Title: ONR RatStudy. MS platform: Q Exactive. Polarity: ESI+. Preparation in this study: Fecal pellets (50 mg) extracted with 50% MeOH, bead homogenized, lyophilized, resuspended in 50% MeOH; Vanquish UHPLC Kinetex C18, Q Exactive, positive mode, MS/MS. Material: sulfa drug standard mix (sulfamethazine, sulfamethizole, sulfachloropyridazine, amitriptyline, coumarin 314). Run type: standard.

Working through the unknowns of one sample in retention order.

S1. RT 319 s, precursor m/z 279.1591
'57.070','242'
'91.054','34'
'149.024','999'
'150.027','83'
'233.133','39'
Likely formula C16H22O4 ([M+H]+, ion C16H23O4+).
Assigned peaks: m/z 57.070 C4H9+; m/z 149.024 C8H5O3+ (C8H18O lost)
Structure candidates for C16H22O4 [M+H]+, most likely first: Dibutyl phthalate, CCCCOC(=O)c1ccccc1C(=O)OCCCC 30%; Diisobutyl phthalate, CC(C)COC(=O)c1ccccc1C(=O)OCC(C)C 11%; other 59%

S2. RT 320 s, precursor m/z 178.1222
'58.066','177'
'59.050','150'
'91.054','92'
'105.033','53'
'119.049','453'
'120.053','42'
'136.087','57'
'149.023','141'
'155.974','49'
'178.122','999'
Tentatively trimethyl(phenacyl)azanium, C[N+](C)(C)CC(=O)c1ccccc1 (C11H16NO, [M]+).
Assigned peaks: m/z 58.066 C3H8N+ (C8H8O lost); m/z 59.050 C3H7O+ (C8H9N lost); m/z 91.054 C7H7+ (C4H9NO lost); m/z 105.033 C7H5O+ (C4H11N lost); m/z 119.049 C8H7O+ (C3H9N lost); m/z 178.122 C11H16NO+ precursor
Structure candidates for C11H16NO [M]+, most likely first: trimethyl(phenacyl)azanium, C[N+](C)(C)CC(=O)c1ccccc1 56%; other 44%

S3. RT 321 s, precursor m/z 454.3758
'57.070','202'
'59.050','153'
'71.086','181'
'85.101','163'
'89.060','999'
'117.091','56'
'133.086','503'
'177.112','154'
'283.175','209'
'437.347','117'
Tentatively CCCCCCCCCCCOCCOCCOCCOCCOCCOCCO or a related isomer (C23H48O7, [M+NH4]+).
Assigned peaks: m/z 57.070 C4H9+; m/z 59.050 C3H7O+; m/z 71.086 C5H11+; m/z 85.101 C6H13+; m/z 89.060 C4H9O2+; m/z 117.091 C6H13O2+; m/z 133.086 C6H13O3+; m/z 177.112 C8H17O4+; m/z 283.175 C12H27O7+ (C11H25N lost); m/z 437.347 C23H49O7+ (NH3 lost)
Structure candidates for C23H48O7 [M+NH4]+, most likely first: CCCCCCCCCCCOCCOCCOCCOCCOCCOCCO 67%; other 33%

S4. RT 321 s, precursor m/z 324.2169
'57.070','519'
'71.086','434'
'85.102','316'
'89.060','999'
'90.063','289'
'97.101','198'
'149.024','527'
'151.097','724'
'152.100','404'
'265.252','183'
Fragments with one fitting formula: 97.101 C7H13+, 89.060 C4H9O2+, 85.102 C6H13+, 71.086 C5H11+, 57.070 C4H9+. Candidate ion formulas, none certain: C18H30NO4+ (74% of fragment height). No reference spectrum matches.

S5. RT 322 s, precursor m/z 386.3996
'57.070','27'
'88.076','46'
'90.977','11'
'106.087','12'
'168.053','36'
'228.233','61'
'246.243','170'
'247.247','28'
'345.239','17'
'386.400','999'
Best ion formula, uncertain: C24H52NO2+.
Assigned peaks: m/z 57.070 C4H9+; m/z 88.076 C4H10NO+; m/z 106.087 C4H12NO2+; m/z 228.233 C14H30NO+ (C10H22O lost); m/z 246.243 C14H32NO2+ (C10H20 lost); m/z 386.400 C24H52NO2+ precursor
Structure candidates, most likely first: didecyl-bis(2-hydroxyethyl)azanium, CCCCCCCCCC[N+](CCO)(CCO)CCCCCCCCCC as [M]+ 24%; Bis-(2-decyloxy-ethyl)-amine, CCCCCCCCCCOCCNCCOCCCCCCCCCC as [M+H]+ 4%; other 72%

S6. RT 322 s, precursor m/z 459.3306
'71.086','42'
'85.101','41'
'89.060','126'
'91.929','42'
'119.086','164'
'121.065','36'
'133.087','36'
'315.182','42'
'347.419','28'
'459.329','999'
Tentatively CCCCCCCCCCCOCCOCCOCCOCCOCCOCCO or a related isomer (C23H48O7, [M+Na]+). Another ion of the same compound would help confirm this.
Assigned peaks: m/z 71.086 C5H11+; m/z 85.101 C6H13+; m/z 89.060 C4H9O2+; m/z 119.086 C9H11+; m/z 121.065 C8H9O+; m/z 133.087 C6H13O3+; m/z 459.329 C23H48NaO7+ precursor

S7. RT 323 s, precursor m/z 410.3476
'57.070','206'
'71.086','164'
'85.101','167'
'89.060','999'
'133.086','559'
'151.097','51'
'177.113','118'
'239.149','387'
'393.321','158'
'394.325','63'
Tentatively 2-[2-[2-[2-(2-undecoxyethoxy)ethoxy]ethoxy]ethoxy]ethanol, CCCCCCCCCCCOCCOCCOCCOCCOCCO or a related isomer (C21H44O6, [M+NH4]+).
Assigned peaks: m/z 57.070 C4H9+; m/z 71.086 C5H11+; m/z 85.101 C6H13+; m/z 151.097 C6H15O4+; m/z 239.149 C10H23O6+ (C11H25N lost); m/z 393.321 C21H45O6+ (NH3 lost)
Structure candidates for C21H44O6 [M+NH4]+, most likely first: 2-[2-[2-[2-(2-undecoxyethoxy)ethoxy]ethoxy]ethoxy]ethanol, CCCCCCCCCCCOCCOCCOCCOCCOCCO 65%; CC(C)CCCCCCCCOCCOCCOCCOCCOCCO 5%; other 30%

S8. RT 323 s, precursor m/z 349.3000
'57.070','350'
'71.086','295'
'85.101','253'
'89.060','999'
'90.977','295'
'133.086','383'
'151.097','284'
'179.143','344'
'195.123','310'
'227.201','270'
Fragments with one fitting formula: 89.060 C4H9O2+, 85.101 C6H13+, 71.086 C5H11+, 57.070 C4H9+. Formula: undetermined. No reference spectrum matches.

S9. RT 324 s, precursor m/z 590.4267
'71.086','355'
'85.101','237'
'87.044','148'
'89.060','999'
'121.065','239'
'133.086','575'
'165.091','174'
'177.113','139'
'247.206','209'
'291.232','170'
Tentatively CCCCCCCCCc1ccc(OCCOCCOCCOCCOCCOCCOCCOCCO)cc1 or a related isomer (C31H56O9, [M+NH4]+).
Assigned peaks: m/z 71.086 C5H11+; m/z 85.101 C6H13+; m/z 87.044 C4H7O2+; m/z 121.065 C8H9O+; m/z 165.091 C10H13O2+; m/z 247.206 C17H27O+; m/z 291.232 C19H31O2+
Structure candidates for C31H56O9 [M+NH4]+, most likely first: CCCCCCCCCc1ccc(OCCOCCOCCOCCOCCOCCOCCOCCO)cc1 42%; CCCCCCC(C)(C)c1ccc(OCCOCCOCCOCCOCCOCCOCCOCCO)cc1 7%; CCC(C)CCC(CC)c1ccc(OCCOCCOCCOCCOCCOCCOCCOCCO)cc1 3%; other 48%

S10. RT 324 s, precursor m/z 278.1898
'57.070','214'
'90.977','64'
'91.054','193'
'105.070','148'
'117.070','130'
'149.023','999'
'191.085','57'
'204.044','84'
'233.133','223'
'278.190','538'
Composition C20H24N+; not identified further.

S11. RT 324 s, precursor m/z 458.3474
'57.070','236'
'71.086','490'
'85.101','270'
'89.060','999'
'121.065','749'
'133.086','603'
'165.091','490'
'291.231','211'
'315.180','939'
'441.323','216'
Tentatively CCCCCCCCCc1ccc(OCCOCCOCCOCCOCCO)cc1 or a related isomer (C25H44O6, [M+NH4]+). Likely class: Benzene and substituted derivatives.
Assigned peaks: m/z 57.070 C4H9+; m/z 71.086 C5H11+; m/z 85.101 C6H13+; m/z 121.065 C8H9O+; m/z 165.091 C10H13O2+; m/z 315.180 C16H27O6+ (C9H21N lost); m/z 441.323 C25H45O6+ (NH3 lost)
Structure candidates for C25H44O6 [M+NH4]+, most likely first: CCCCCCC(C)(C)c1ccc(OCCOCCOCCOCCOCCO)cc1 28%; CCCCCCCCCc1ccc(OCCOCCOCCOCCOCCO)cc1 14%; other 58%

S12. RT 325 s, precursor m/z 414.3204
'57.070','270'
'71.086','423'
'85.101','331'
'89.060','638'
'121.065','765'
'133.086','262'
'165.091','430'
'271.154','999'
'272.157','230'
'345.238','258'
Tentatively nonoxynol 4, CCCCCCCCCc1ccc(OCCOCCOCCOCCO)cc1 or a related isomer (C23H40O5, [M+NH4]+).
Assigned peaks: m/z 57.070 C4H9+; m/z 71.086 C5H11+; m/z 85.101 C6H13+; m/z 121.065 C8H9O+; m/z 165.091 C10H13O2+; m/z 271.154 C14H23O5+ (C9H21N lost)
Structure candidates for C23H40O5 [M+NH4]+, most likely first: CCCCCCC(C)(C)c1ccc(OCCOCCOCCOCCO)cc1 30%; nonoxynol 4, CCCCCCCCCc1ccc(OCCOCCOCCOCCO)cc1 19%; other 51%

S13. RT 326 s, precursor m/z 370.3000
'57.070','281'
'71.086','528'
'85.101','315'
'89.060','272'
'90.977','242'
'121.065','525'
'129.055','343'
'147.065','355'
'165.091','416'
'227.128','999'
Fragments with one fitting formula: 89.060 C4H9O2+, 85.101 C6H13+, 71.086 C5H11+, 57.070 C4H9+. Formula: undetermined. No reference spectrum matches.

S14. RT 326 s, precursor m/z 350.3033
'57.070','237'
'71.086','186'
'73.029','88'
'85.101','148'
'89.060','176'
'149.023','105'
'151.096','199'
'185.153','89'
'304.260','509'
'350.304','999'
Likely formula C20H41NO2 ([M+Na]+, ion C20H41NNaO2+). Another ion of the same compound would help confirm this.
Assigned peaks: m/z 57.070 C4H9+; m/z 71.086 C5H11+; m/z 73.029 C3H5O2+; m/z 85.101 C6H13+; m/z 185.153 C11H21O2+ (C9H20NNa lost); m/z 304.260 C18H35NNaO+ (C2H6O lost); m/z 350.304 C20H41NNaO2+ precursor

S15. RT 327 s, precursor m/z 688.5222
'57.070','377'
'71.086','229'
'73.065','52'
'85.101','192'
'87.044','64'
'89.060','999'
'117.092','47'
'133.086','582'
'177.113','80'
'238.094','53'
Tentatively CCCCCCCCCCCCOCCOCCOCCOCCOCCOCCOCCOCCOCCOCCOCCO or a related isomer (C34H70O12, [M+NH4]+).
Assigned peaks: m/z 57.070 C4H9+; m/z 71.086 C5H11+; m/z 73.065 C4H9O+; m/z 85.101 C6H13+; m/z 87.044 C4H7O2+; m/z 89.060 C4H9O2+; m/z 117.092 C6H13O2+; m/z 133.086 C6H13O3+; m/z 177.113 C8H17O4+; m/z 238.094 C8H16NO7+
Structure candidates for C34H70O12 [M+NH4]+, most likely first: CCCCCCCCCCCCOCCOCCOCCOCCOCCOCCOCCOCCOCCOCCOCCO 57%; other 43%

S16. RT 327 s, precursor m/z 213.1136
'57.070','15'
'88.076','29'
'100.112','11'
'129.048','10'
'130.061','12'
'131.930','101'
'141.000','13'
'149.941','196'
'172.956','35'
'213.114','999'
Reads as inorganic or metal-containing ion. A better scan would help confirm this.

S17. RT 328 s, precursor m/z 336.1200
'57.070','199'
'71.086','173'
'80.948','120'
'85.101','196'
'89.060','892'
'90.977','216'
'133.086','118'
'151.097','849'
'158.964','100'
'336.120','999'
[M+Na]+ of C18H19NO4, probably Coumarin 314, CCOC(=O)c1cc2cc3c4c(c2oc1=O)CCCN4CCC3.
Assigned peaks: m/z 57.070 C4H9+; m/z 71.086 C5H11+; m/z 85.101 C6H13+; m/z 336.120 C18H19NNaO4+ precursor
Structure candidates for C18H19NO4 [M+Na]+, most likely first: Coumarin 314, CCOC(=O)c1cc2cc3c4c(c2oc1=O)CCCN4CCC3 72%; other 28%

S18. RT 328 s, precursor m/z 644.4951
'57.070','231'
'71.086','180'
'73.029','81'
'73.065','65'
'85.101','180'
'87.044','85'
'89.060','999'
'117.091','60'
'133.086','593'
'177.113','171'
Tentatively CCCCCCCCCCCCOCCOCCOCCOCCOCCOCCOCCOCCOCCOCCO or a related isomer (C32H66O11, [M+NH4]+).
Assigned peaks: m/z 57.070 C4H9+; m/z 71.086 C5H11+; m/z 73.029 C3H5O2+; m/z 73.065 C4H9O+; m/z 85.101 C6H13+; m/z 87.044 C4H7O2+; m/z 89.060 C4H9O2+; m/z 117.091 C6H13O2+; m/z 133.086 C6H13O3+; m/z 177.113 C8H17O4+
Structure candidates for C32H66O11 [M+NH4]+, most likely first: CCCCCCCCCCCCOCCOCCOCCOCCOCCOCCOCCOCCOCCOCCO 52%; other 48%

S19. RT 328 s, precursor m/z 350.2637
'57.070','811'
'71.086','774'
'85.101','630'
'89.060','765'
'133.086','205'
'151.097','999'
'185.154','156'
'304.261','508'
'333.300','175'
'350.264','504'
Fragments with one fitting formula: 89.060 C4H9O2+, 85.101 C6H13+, 71.086 C5H11+, 57.070 C4H9+. Formula: undetermined. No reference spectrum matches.

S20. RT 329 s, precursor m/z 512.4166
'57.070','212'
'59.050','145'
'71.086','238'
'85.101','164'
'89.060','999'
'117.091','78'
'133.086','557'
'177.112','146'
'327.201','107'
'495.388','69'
Tentatively Dodecylheptaglycol, CCCCCCCCCCCCOCCOCCOCCOCCOCCOCCOCCO or a related isomer (C26H54O8, [M+NH4]+).
Assigned peaks: m/z 57.070 C4H9+; m/z 59.050 C3H7O+; m/z 71.086 C5H11+; m/z 85.101 C6H13+; m/z 89.060 C4H9O2+; m/z 117.091 C6H13O2+; m/z 133.086 C6H13O3+; m/z 177.112 C8H17O4+; m/z 327.201 C14H31O8+ (C12H27N lost); m/z 495.388 C26H55O8+ (NH3 lost)
Structure candidates for C26H54O8 [M+NH4]+, most likely first: Dodecylheptaglycol, CCCCCCCCCCCCOCCOCCOCCOCCOCCOCCOCCO 53%; other 47%

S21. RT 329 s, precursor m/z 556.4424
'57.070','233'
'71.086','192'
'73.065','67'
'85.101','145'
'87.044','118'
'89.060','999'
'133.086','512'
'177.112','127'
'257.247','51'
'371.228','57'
Likely Octaethylene glycol monododecyl ether, CCCCCCCCCCCCOCCOCCOCCOCCOCCOCCOCCOCCO or a close isomer (C28H58O9, [M+NH4]+). Likely class: Organooxygen compounds.
Assigned peaks: m/z 57.070 C4H9+; m/z 71.086 C5H11+; m/z 73.065 C4H9O+; m/z 85.101 C6H13+; m/z 87.044 C4H7O2+; m/z 89.060 C4H9O2+; m/z 133.086 C6H13O3+; m/z 177.112 C8H17O4+; m/z 257.247 C16H33O2+; m/z 371.228 C16H35O9+ (C12H27N lost)
Structure candidates for C28H58O9 [M+NH4]+, most likely first: Octaethylene glycol monododecyl ether, CCCCCCCCCCCCOCCOCCOCCOCCOCCOCCOCCOCCO 74%; other 26%

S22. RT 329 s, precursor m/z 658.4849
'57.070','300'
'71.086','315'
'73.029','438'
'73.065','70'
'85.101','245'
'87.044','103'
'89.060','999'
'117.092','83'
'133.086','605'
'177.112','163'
Fragments with one fitting formula: 89.060 C4H9O2+, 87.044 C4H7O2+, 85.101 C6H13+, 73.029 C3H5O2+, 71.086 C5H11+, 57.070 C4H9+. Formula: undetermined. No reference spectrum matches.

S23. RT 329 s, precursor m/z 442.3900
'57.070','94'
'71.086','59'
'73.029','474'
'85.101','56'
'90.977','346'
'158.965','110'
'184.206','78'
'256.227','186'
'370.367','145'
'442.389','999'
Fragments with one fitting formula: 85.101 C6H13+, 73.029 C3H5O2+, 71.086 C5H11+, 57.070 C4H9+. Formula: undetermined. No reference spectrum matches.

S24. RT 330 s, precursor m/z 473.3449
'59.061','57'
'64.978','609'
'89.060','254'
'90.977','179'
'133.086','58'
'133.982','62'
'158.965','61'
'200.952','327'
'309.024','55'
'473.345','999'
Best ion formula, uncertain: C24H50NaO7+. Another ion of the same compound would help confirm this.

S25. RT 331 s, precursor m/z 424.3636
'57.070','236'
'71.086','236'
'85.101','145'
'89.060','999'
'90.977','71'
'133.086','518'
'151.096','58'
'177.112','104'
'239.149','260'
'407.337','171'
Tentatively Laureth-5, CCCCCCCCCCCCOCCOCCOCCOCCOCCO or a related isomer (C22H46O6, [M+NH4]+).
Assigned peaks: m/z 57.070 C4H9+; m/z 71.086 C5H11+; m/z 85.101 C6H13+; m/z 151.096 C6H15O4+; m/z 239.149 C10H23O6+ (C12H27N lost); m/z 407.337 C22H47O6+ (NH3 lost)
Structure candidates for C22H46O6 [M+NH4]+, most likely first: Laureth-5, CCCCCCCCCCCCOCCOCCOCCOCCOCCO 68%; CCCCCC(C)CCCCCOCCOCCOCCOCCOCCO 7%; CCCCCCCCC(C)CCOCCOCCOCCOCCOCCO 6%; CCCCCCC(C)CCCCOCCOCCOCCOCCOCCO 3%; other 16%

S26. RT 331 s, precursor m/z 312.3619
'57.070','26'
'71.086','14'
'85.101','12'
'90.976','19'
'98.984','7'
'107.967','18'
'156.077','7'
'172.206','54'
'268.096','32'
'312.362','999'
Best ion formula, uncertain: C21H46N+. A better scan would help confirm this.

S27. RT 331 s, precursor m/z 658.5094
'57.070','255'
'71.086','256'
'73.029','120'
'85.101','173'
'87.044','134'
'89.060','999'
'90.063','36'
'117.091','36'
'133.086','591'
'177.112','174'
Tentatively C13-Alcohol-10-ethoxylate, CCCCCCCCCCCCCOCCOCCOCCOCCOCCOCCOCCOCCOCCOCCO or a related isomer (C33H68O11, [M+NH4]+).
Assigned peaks: m/z 57.070 C4H9+; m/z 71.086 C5H11+; m/z 73.029 C3H5O2+; m/z 85.101 C6H13+; m/z 87.044 C4H7O2+; m/z 89.060 C4H9O2+; m/z 133.086 C6H13O3+; m/z 177.112 C8H17O4+
Structure candidates for C33H68O11 [M+NH4]+, most likely first: C13-Alcohol-10-ethoxylate, CCCCCCCCCCCCCOCCOCCOCCOCCOCCOCCOCCOCCOCCOCCO 38%; CC(C)CCCCCCCCCCOCCOCCOCCOCCOCCOCCOCCOCCOCCOCCO 4%; other 58%

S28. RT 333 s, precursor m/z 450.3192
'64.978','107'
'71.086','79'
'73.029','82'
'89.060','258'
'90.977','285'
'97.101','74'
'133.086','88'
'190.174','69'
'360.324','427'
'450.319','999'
Likely formula C24H45NO5 ([M+Na]+, ion C24H45NNaO5+).
Assigned peaks: m/z 71.086 C5H11+; m/z 73.029 C3H5O2+; m/z 97.101 C7H13+; m/z 450.319 C24H45NNaO5+ precursor
Structure candidates for C24H45NO5 [M+Na]+, most likely first: 2-(icosanoylamino)butanedioic acid, CCCCCCCCCCCCCCCCCCCC(=O)NC(CC(=O)O)C(=O)O (in silico) 13%; other 87%

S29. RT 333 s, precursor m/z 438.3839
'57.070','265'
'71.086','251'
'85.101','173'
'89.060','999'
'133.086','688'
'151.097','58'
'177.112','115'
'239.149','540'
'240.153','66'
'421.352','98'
Likely formula C23H48O6 ([M+NH4]+, ion C23H52NO6+). A better scan would help confirm this.
Assigned peaks: m/z 57.070 C4H9+; m/z 71.086 C5H11+; m/z 85.101 C6H13+; m/z 151.097 C6H15O4+; m/z 239.149 C10H23O6+ (C13H29N lost); m/z 421.352 C23H49O6+ (NH3 lost)
Structure candidates for C23H48O6 [M+NH4]+, most likely first: 2-[2-[2-[2-(2-tridecoxyethoxy)ethoxy]ethoxy]ethoxy]ethanol, CCCCCCCCCCCCCOCCOCCOCCOCCOCCO 29%; other 71%

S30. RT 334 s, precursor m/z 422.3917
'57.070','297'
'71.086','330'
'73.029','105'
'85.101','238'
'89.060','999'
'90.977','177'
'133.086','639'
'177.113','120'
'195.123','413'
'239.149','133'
Fragments with one fitting formula: 89.060 C4H9O2+, 85.101 C6H13+, 73.029 C3H5O2+, 71.086 C5H11+, 57.070 C4H9+. Formula: undetermined. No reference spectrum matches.

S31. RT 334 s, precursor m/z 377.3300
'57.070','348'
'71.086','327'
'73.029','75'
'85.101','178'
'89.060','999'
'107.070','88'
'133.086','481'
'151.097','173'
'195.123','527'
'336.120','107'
Likely formula C21H44O5 ([M+H]+, ion C21H45O5+).
Assigned peaks: m/z 57.070 C4H9+; m/z 71.086 C5H11+; m/z 73.029 C3H5O2+; m/z 85.101 C6H13+; m/z 107.070 C4H11O3+; m/z 151.097 C6H15O4+; m/z 195.123 C8H19O5+ (C13H26 lost)
Structure candidates for C21H44O5 [M+H]+, most likely first: 2-[2-[2-(2-tridecoxyethoxy)ethoxy]ethoxy]ethanol, CCCCCCCCCCCCCOCCOCCOCCOCCO 44%; other 56%

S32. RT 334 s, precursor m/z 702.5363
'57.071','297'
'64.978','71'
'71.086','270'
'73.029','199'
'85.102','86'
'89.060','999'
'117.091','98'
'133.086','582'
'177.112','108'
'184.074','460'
Fragments with one fitting formula: 89.060 C4H9O2+, 85.102 C6H13+, 73.029 C3H5O2+, 71.086 C5H11+, 57.071 C4H9+. Formula: undetermined. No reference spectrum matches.

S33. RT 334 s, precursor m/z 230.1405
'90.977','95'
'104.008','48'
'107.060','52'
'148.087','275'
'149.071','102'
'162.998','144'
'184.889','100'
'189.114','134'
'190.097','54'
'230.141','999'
Best ion formula, uncertain: C12H16N5+.
Assigned peaks: m/z 107.060 C6H7N2+ (C6H9N3 lost); m/z 148.087 C8H10N3+ (C4H6N2 lost); m/z 189.114 C10H13N4+ (C2H3N lost); m/z 230.141 C12H16N5+ precursor

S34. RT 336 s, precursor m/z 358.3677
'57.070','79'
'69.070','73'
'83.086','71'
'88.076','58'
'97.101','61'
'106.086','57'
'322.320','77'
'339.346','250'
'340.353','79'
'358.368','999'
Fragments with one fitting formula: 106.086 C4H12NO2+, 97.101 C7H13+, 88.076 C4H10NO+, 83.086 C6H11+, 69.070 C5H9+, 57.070 C4H9+. Formula: undetermined. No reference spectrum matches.
